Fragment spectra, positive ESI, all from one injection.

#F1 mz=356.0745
data = [(76.0373, 75.0), (84.0443, 100.0, "C4H6NO+"), (84.0507, 25.0), (84.0791, 75.0), (85.0832, 25.0), (97.0297, 50.0), (124.0058, 50.0, "C2H6NO3S+"), (130.0475, 75.0), (130.0571, 50.0), (181.0286, 100.0, "C4H9N2O4S+"), (209.0220, 75.0, "C5H9N2O5S+"), (227.0199, 50.0), (244.0347, 50.0), (339.0519, 50.0)]
Assignment: Tentative composition C10H18N3O9S+. (p = 0.58). Retention 7.8 min.
Chance of each structure for C10H17N3O9S [M+H]+: 0.39 Glutathionesulfonic acid, NC(CCC(=O)NC(CS(=O)(=O)O)C(=O)NCC(=O)O)C(=O)O; 0.61 something else

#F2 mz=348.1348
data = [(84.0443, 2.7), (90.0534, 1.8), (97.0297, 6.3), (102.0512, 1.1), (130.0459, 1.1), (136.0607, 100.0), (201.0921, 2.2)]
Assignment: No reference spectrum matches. Tentative formulas, best first: C18H23NO4P+, score 0.73. Top candidate: [M+H]+ of C18H22NO4P. Retention 7.7 min.

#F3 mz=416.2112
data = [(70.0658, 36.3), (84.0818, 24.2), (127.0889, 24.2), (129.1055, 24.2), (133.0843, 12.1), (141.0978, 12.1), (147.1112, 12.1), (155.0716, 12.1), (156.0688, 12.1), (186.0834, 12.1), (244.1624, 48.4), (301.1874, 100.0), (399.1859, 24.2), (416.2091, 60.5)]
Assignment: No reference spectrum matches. No confident formula. Mass differences fit NH3 to 399.1859. Fragments with one fitting formula: 147.1112 C6H15N2O2+, 84.0818 C5H10N+, 70.0658 C4H8N+. Retention 7.7 min.

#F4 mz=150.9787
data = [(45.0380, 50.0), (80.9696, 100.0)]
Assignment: The ion is C3H4O5P+. Another ion of the same compound would help confirm this. Much of the strong signal is not assigned to this ion. Retention 7.8 min.

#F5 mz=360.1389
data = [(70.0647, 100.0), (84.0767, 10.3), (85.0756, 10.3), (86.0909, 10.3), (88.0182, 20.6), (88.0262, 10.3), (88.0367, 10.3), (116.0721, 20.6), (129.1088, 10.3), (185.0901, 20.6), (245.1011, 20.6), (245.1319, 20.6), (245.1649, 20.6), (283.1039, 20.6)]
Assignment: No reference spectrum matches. No confident formula. Fragments with one fitting formula: 85.0756 C4H9N2+, 70.0647 C4H8N+. Retention 7.8 min.

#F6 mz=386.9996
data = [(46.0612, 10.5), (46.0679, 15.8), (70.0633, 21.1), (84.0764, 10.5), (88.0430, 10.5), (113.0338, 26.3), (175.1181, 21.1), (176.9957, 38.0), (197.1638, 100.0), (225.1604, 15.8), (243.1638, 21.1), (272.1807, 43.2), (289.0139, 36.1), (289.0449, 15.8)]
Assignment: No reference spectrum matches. No confident formula. Fragments with one fitting formula: 113.0338 C4H5N2O2+. The spectrum may be mixed. Retention 7.8 min.

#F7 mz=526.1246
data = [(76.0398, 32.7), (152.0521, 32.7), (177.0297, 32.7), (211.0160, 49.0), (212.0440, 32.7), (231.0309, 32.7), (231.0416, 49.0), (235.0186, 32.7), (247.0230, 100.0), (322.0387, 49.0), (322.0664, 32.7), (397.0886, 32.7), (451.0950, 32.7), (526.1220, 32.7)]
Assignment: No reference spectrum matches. No confident formula. Mass differences fit C2H5NO2 to 451.0950. Fragments with one fitting formula: 76.0398 C2H6NO2+. Retention 7.7 min.

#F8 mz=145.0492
data = [(43.0166, 100.0, "C2H3O+"), (44.0448, 50.0), (62.9260, 50.0)]
Assignment: Tentative composition C6H9O4+. (p = 0.51). Retention 7.8 min.

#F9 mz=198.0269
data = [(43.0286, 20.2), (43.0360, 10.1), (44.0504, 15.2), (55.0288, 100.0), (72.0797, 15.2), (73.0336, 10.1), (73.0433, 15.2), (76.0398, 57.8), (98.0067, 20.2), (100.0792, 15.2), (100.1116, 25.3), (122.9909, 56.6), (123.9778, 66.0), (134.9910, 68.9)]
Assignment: Likely phosphoguanidinoacetic acid, NC(=NCC(=O)O)NP(=O)(O)O (C3H8N3O5P, [M+H]+). Retention 7.8 min.

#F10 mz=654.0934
data = [(97.0243, 2.3), (136.0592, 100.0, "C4H10NO4+"), (152.0521, 2.3), (213.0191, 6.8), (307.0343, 4.5), (307.0417, 4.5), (325.0440, 4.5), (330.0567, 11.3), (403.0444, 4.5), (421.0624, 6.8), (556.1039, 4.5), (556.1304, 4.5), (636.0977, 6.8), (654.0890, 30.5, "precursor")]
Assignment: Likely formula C19H25N7O15P2 ([M+H]+, ion C19H26N7O15P2+). (p = 0.73). Retention 7.7 min.
Chance of each structure for C19H25N7O15P2 [M+H]+: 0.08 Nc1ncnc2c1ncn2C1OC(COP(=O)(O)O)C(OP(=O)(O)OCC2OC(n3ccc(=O)[nH]c3=O)C(O)C2O)C1O; 0.08 Nc1ncnc2c1ncn2C1OC(CO)C(OP(=O)(O)OCC2OC(n3ccc(=O)[nH]c3=O)C(O)C2OP(=O)(O)O)C1O; 0.84 something else

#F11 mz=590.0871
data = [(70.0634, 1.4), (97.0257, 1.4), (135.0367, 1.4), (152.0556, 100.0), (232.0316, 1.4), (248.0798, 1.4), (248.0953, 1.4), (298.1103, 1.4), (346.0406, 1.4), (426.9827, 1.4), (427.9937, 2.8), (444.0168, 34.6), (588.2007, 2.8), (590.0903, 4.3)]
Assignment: [M+H]+ of C16H25N5O15P2; a weak lead is GDP-L-fucose, CC1OC(OP(=O)(O)OP(=O)(O)OCC2OC(n3cnc4c(=O)[nH]c(N)nc43)C(O)C2O)C(O)C(O)C1O or something close to it. (p = 0.59). Retention 7.7 min.
Chance of each structure for C16H25N5O15P2 [M+H]+: 0.59 GDP-L-fucose, CC1OC(OP(=O)(O)OP(=O)(O)OCC2OC(n3cnc4c(=O)[nH]c(N)nc43)C(O)C2O)C(O)C(O)C1O; 0.08 CC(OP(=O)(OCC1OC(n2cnc3c(=O)[nH]c(N)nc32)C(O)C1O)OP(=O)(O)O)C(O)C(O)C(O)C=O; 0.33 something else

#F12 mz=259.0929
data = [(84.0431, 100.0, "C4H6NO+"), (84.0805, 13.0, "C5H10N+"), (85.0237, 13.0), (86.0974, 13.0, "C5H12N+"), (87.0990, 13.0), (102.0556, 13.0, "C4H8NO2+ (*CCC(N)C(=O)O)"), (104.1014, 19.4), (105.1060, 25.9), (120.0801, 13.0, "C8H10N+"), (124.9891, 13.0), (124.9954, 19.4), (125.9997, 13.0), (130.0460, 25.9), (148.0637, 13.0)]
Assignment: Likely .gamma.-Glutamyl-L-glutamic Acid, NC(CCC(=O)NC(CCC(=O)O)C(=O)O)C(=O)O (C10H16N2O7, [M+H-H2O]+). Another ion of the same compound would help confirm this. (p = 0.72). Retention 7.8 min.

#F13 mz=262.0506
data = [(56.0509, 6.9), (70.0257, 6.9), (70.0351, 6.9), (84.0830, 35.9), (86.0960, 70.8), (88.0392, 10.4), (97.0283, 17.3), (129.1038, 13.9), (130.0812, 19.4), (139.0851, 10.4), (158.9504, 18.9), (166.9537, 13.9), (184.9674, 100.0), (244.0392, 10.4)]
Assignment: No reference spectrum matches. No confident formula. Mass differences fit H2O to 244.0392. Fragments with one fitting formula: 88.0392 C3H6NO2+. Retention 7.8 min.

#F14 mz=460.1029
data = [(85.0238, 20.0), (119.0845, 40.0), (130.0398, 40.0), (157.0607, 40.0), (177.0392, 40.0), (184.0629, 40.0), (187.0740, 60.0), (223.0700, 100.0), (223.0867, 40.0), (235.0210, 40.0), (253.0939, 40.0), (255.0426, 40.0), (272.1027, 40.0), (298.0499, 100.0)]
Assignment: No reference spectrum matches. Tentative formulas, best first: C17H22N3O10S+, score 0.15. Mass differences fit C6H10O5 to 298.0499. Retention 7.8 min.

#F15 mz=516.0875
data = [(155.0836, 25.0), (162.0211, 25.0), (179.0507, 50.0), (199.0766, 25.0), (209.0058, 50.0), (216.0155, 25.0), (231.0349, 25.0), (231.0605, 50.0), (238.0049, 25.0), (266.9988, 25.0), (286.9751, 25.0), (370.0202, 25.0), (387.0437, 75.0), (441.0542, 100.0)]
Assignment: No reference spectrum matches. No confident formula. Mass differences fit C2H5NO2 to 441.0542, C5H7NO3 to 387.0437. The spectrum may be mixed. Retention 7.7 min.

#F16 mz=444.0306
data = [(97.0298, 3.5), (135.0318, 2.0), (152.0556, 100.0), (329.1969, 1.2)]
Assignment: Likely Guanosine diphosphate, Nc1nc(=O)c2ncn(C3OC(COP(=O)(O)OP(=O)(O)O)C(O)C3O)c2[nH]1 (C10H15N5O11P2, [M+H]+). (p = 0.74). Retention 7.7 min.
Chance of each structure for C10H15N5O11P2 [M+H]+: 0.74 Guanosine diphosphate, Nc1nc(=O)c2ncn(C3OC(COP(=O)(O)OP(=O)(O)O)C(O)C3O)c2[nH]1; 0.26 something else

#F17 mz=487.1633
data = [(112.0397, 2.7, "C5H6NO2+"), (123.0518, 8.0), (136.0576, 2.7), (143.0340, 2.7), (238.0833, 2.7), (243.0854, 8.0), (267.0543, 5.3), (312.1102, 5.3), (358.1217, 10.6, "C12H21N3NaO8+"), (358.1377, 8.0), (367.1152, 10.6, "C16H19N2O8+"), (469.1222, 5.3), (470.1302, 5.3), (487.1676, 100.0, "precursor")]
Assignment: Tentative composition C17H28N4NaO11+. Another ion of the same compound would help confirm this. (p = 0.79). Retention 7.7 min.

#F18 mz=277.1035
data = [(41.0381, 1.6), (56.0509, 2.8), (84.0444, 100.0, "C4H6NO+"), (84.0650, 1.3), (84.0779, 1.1), (85.0250, 2.5), (102.0542, 19.6, "C4H8NO2+ (*CCC(N)C(=O)O)"), (130.0476, 31.0), (148.0603, 11.1, "C5H10NO4+ (*NC(CCC(=O)O)C(=O)O)"), (168.0669, 7.4), (196.0627, 2.9), (214.0787, 1.7)]
Assignment: Likely .gamma.-Glutamyl-L-glutamic Acid, NC(CCC(=O)NC(CCC(=O)O)C(=O)O)C(=O)O (C10H16N2O7, [M+H]+). (p = 0.82). Retention 7.8 min.
Chance of each structure for C10H16N2O7 [M+H]+: 0.82 .gamma.-Glutamyl-L-glutamic Acid, NC(CCC(=O)NC(CCC(=O)O)C(=O)O)C(=O)O; 0.05 Glu-glu, NC(CCC(=O)O)C(=O)NC(CCC(=O)O)C(=O)O; 0.13 something else

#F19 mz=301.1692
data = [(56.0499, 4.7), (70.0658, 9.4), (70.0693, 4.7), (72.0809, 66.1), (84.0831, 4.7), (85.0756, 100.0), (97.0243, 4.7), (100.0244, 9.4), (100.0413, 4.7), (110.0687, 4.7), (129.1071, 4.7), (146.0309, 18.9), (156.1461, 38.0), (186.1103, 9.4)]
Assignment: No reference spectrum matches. No confident formula. Fragments with one fitting formula: 85.0756 C4H9N2+, 72.0809 C4H10N+, 70.0658 C4H8N+. Retention 7.7 min.

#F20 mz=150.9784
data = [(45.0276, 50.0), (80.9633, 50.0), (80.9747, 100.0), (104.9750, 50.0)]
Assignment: Likely inorganic or metal-containing ion. (p = 0.65). Retention 7.8 min.

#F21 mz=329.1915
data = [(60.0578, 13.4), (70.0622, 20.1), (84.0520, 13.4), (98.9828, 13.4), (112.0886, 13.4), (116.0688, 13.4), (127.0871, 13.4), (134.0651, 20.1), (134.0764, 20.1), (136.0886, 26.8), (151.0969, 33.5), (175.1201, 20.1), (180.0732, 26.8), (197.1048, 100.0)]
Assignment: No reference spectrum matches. No confident formula. Fragments with one fitting formula: 127.0871 C6H11N2O+. The spectrum may be mixed. Retention 7.8 min.

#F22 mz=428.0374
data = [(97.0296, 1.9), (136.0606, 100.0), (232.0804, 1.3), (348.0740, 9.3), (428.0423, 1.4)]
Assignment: [M+H]+ of C10H15N5O10P2; best candidate, uncertain: Adenosine 5'-diphosphate, Nc1ncnc2c1ncn2C1OC(COP(=O)(O)OP(=O)(O)O)C(O)C1O. Class: Purine nucleotides. (p = 0.56). Retention 7.8 min.
Chance of each structure for C10H15N5O10P2 [M+H]+: 0.56 Adenosine 5'-diphosphate, Nc1ncnc2c1ncn2C1OC(COP(=O)(O)OP(=O)(O)O)C(O)C1O; 0.05 Adenosine 3',5'-diphosphate, Nc1ncnc2c1ncn2C1OC(COP(=O)(O)O)C(OP(=O)(O)O)C1O; 0.39 something else

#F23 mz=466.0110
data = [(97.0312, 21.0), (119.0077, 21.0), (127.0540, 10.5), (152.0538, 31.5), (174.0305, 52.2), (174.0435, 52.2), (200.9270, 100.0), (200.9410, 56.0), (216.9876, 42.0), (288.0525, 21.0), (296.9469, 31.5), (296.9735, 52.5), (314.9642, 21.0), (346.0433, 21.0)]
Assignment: The ion is C10H15N5NaO11P2+. Retention 7.7 min.

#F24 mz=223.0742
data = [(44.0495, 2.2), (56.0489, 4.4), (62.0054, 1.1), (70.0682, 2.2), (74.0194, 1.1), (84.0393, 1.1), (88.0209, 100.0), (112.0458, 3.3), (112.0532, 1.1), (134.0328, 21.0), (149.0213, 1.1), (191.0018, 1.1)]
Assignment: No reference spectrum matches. Tentative formulas, best first: C7H15N2O4S+, score 0.74. Top candidate: [M+H]+ of C7H14N2O4S. If C7H15N2O4S+: fragments: 88.0209 C3H6NS+, 56.0489 C3H6N+. Retention 7.8 min.

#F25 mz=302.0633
data = [(43.0203, 9.5), (84.0469, 23.8), (96.0439, 14.3, "C5H6NO+"), (98.0595, 80.3, "C5H8NO+"), (108.0420, 40.7), (109.0243, 19.0), (122.9861, 14.3), (124.0371, 19.0), (126.0548, 100.0, "C6H8NO2+"), (138.0546, 23.8, "C7H8NO2+"), (144.0608, 14.3), (150.0588, 39.0), (168.0594, 40.4), (206.0261, 40.5)]
Assignment: Likely N-Acetyl-D-Glucosamine 6-Phosphate, CC(=O)NC1C(O)OC(COP(=O)(O)O)C(O)C1O (C8H16NO9P, [M+H]+). (p = 0.70). Retention 7.7 min.
Chance of each structure for C8H16NO9P [M+H]+: 0.70 N-Acetyl-D-Glucosamine 6-Phosphate, CC(=O)NC1C(O)OC(COP(=O)(O)O)C(O)C1O; 0.03 CC(=O)NC(C=O)C(O)C(O)C(O)COP(=O)(O)O; 0.27 something else

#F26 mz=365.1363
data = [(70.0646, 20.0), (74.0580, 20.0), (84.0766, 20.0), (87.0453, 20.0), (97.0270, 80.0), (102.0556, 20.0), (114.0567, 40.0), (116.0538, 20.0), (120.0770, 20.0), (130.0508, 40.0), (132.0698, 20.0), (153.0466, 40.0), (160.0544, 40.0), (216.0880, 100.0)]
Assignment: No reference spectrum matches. No confident formula. Fragments with one fitting formula: 102.0556 C4H8NO2+, 70.0646 C4H8N+. The spectrum may be mixed. Retention 7.8 min.

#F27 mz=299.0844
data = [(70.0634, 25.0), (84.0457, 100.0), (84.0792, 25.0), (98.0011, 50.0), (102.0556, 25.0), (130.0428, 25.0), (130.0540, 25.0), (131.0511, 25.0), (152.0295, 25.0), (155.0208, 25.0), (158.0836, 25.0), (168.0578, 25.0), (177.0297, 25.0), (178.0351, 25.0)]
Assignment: The ion is C10H16N2NaO7+. Another ion of the same compound would help confirm this. Retention 7.8 min.

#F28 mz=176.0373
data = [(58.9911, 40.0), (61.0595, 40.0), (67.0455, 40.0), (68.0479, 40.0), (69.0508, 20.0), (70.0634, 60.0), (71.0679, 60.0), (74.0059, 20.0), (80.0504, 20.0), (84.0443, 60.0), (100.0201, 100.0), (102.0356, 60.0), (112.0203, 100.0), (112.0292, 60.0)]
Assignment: Tentative composition C6H10NO3S+. This spectrum alone may not be enough to confirm it. Retention 7.8 min.

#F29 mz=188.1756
data = [(43.0175, 4.9, "C2H3O+"), (43.0535, 2.4), (58.0654, 13.8, "C3H8N+"), (60.0415, 2.4), (72.0450, 14.6, "C3H6NO+"), (72.0808, 100.0, "C4H10N+"), (80.9746, 4.9), (84.0804, 9.8, "C5H10N+"), (98.9856, 20.4), (100.0735, 46.2), (112.1065, 12.2), (114.0956, 15.3), (124.9984, 7.3), (171.1486, 4.9, "C9H19N2O+ (loss of NH3)")]
Assignment: Tentative composition C9H22N3O+. This spectrum alone may not be enough to confirm it. (p = 0.62). Retention 7.8 min.
Chance of each structure for C9H21N3O [M+H]+: 0.21 N1-Acetylspermidine, CC(=O)NCCCNCCCCN; 0.79 something else

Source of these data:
Organism or sample type: Homo sapiens
Instrument: ABI Sciex 6600 TripleTOF
Genotype: circLARP2 knockout
Strain: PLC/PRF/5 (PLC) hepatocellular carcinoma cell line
Material: Cultured cells
Run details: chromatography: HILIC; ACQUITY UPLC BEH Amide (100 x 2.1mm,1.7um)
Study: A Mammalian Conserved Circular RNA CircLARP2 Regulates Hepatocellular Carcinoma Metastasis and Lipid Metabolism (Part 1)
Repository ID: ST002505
